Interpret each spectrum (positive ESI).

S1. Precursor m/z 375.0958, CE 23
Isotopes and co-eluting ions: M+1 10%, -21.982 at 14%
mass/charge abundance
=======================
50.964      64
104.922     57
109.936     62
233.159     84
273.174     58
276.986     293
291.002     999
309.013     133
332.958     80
Formula candidates: C20H24BrO2+, score 0.14. RT 2.4 min.

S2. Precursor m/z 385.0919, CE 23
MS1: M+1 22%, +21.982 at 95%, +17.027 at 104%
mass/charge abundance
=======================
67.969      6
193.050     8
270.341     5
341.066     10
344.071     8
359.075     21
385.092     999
Ion formula probably C20H17O8+. Confidence 0.54. RT 2.4 min.
Peaks:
- 385.092: precursor
- 359.075: C18H15O8+ loss of C2H2
- 341.066: C18H13O7+ loss of C2H4O
- 193.050: C10H9O4+ loss of C10H8O4

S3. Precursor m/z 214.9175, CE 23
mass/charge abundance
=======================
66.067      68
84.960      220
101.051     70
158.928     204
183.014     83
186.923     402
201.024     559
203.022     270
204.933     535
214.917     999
Likely inorganic or metal-containing ion. Confidence 0.80. RT 2.4 min.

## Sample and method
Organism or sample type: Homo sapiens
Instrument: Thermo Orbitrap Exploris 240
Preparation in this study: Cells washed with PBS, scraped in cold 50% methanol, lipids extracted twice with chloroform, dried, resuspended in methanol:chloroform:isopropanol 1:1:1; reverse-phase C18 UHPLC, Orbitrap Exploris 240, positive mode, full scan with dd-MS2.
Run details: time: 48 hours post infection; strain: HFF-hTERT fibroblasts; material: cultured fibroblast cells; treatment: mock infection; sample source: Primary human fibroblast cells (HFF)
Dataset: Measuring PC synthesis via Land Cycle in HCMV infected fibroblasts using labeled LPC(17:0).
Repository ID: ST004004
